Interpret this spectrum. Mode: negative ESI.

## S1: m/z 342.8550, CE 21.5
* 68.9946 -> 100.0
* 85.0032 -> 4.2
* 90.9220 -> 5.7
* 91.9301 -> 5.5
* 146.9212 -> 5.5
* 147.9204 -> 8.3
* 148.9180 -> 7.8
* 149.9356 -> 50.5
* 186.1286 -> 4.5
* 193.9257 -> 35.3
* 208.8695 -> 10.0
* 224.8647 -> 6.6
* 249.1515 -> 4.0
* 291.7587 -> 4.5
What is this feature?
Reads as inorganic or metal-containing ion. (p = 0.80). RT 2.2 min.

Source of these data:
Source: Solanum lycopersicum
Mass spectrometer: Thermo Q Exactive Plus Orbitrap
Study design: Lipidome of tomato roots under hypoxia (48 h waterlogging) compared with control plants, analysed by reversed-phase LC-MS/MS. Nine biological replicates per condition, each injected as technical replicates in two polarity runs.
Material: roots
Strain: Moneymaker
Method: C30 reversed phase, negative mode
Treatment: control (no waterlogging)
Extract: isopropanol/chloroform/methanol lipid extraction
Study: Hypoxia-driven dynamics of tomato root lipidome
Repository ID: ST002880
